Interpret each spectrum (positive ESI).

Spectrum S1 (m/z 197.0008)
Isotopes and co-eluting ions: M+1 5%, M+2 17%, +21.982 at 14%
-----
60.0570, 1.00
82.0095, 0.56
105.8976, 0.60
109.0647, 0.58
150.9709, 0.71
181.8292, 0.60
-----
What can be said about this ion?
Likely inorganic or metal-containing ion. This scan alone may not settle the call. (p = 0.78). tR 25.4 min. Energy setting: 53.

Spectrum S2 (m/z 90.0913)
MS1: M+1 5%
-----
56.0499, 0.02
57.0577, 0.03
70.0653, 0.10
72.0809, 1.00 <C4H10N+ (loss of H2O)>
90.0915, 0.56 <C4H12NO+ (precursor)>
-----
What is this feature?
[M+H]+ of C4H11NO, probably Dimethylethanolamine, CN(C)CCO. Class: Organonitrogen compounds. (p = 0.77). tR 25.4 min. Energy setting: 53.
Ranked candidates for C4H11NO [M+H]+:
  Dimethylethanolamine, CN(C)CCO (0.77)
  none of these (0.23)

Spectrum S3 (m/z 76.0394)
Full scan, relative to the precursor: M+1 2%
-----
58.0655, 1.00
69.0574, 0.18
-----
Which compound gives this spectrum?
Ion formula C2H6NO2+; adduct and structure open. This scan alone may not settle the call. Much of the strong signal is not assigned to this ion. tR 25.3 min. Energy setting: 53.

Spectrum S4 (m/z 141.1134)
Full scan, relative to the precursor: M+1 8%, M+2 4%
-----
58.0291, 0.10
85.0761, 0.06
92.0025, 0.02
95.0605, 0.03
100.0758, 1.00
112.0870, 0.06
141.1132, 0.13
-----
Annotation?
Ion formula C6H13N4+; adduct and structure open. tR 25.4 min. Energy setting: 53.

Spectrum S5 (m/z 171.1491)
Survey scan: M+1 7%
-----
55.0546, 0.49 <C4H7+ (loss of C5H12N2O)>
72.0445, 1.00 <C3H6NO+ (loss of C6H13N)>
83.0856, 0.17 <C6H11+ (loss of C3H8N2O)>
84.0441, 0.29 <C4H6NO+ (loss of C5H13N)>
88.0395, 0.20
89.0709, 0.44 <C3H9N2O+ (loss of C6H10)>
92.0004, 0.17
130.0496, 0.21
130.1587, 0.20
171.1493, 0.63 <C9H19N2O+ (precursor)>
-----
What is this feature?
[M+H]+ of C9H18N2O; best candidate, uncertain: 3-Cyclohexyl-1,1-dimethylurea, CN(C)C(=O)NC1CCCCC1. (p = 0.60). tR 25.4 min. Energy setting: 53.
Ranked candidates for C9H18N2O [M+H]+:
  3-Cyclohexyl-1,1-dimethylurea, CN(C)C(=O)NC1CCCCC1 (0.60)
  N,N,4,4,6-pentamethyl-5,6-dihydro-1,3-oxazin-2-amine, CC1CC(C)(C)N=C(N(C)C)O1 (0.10)
  none of these (0.30)

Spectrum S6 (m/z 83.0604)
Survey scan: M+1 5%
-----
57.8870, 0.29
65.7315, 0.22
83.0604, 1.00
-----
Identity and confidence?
Ion formula C4H7N2+; adduct and structure open. This scan alone may not settle the call. tR 25.3 min. Energy setting: 53.

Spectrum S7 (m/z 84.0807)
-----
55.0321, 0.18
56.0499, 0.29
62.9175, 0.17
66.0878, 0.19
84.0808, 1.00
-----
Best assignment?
Likely formula C5H9N ([M+H]+, ion C5H10N+). The spectrum may be mixed. tR 25.4 min. Energy setting: 53.

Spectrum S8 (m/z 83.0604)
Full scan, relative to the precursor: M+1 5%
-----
50.5632, 0.53
56.0497, 1.00 <C3H6N+ (loss of HCN)>
-----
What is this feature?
Ion formula C4H7N2+; adduct and structure open. This scan alone may not settle the call. (p = 0.98). tR 25.3 min. Energy setting: 53.
Ranked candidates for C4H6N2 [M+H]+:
  Fomepizole, Cc1cn[nH]c1 (0.13)
  none of these (0.87)

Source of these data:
MS platform: Thermo Q Exactive Orbitrap
Run type: pooled QC
Run details: material: Duodenum; sample source: Quality Control; chromatography: HILIC; Merck SeQuant ZIC-HILIC (150 x 2.1 mm, 5 µm); treatment group: Quality Control
Project: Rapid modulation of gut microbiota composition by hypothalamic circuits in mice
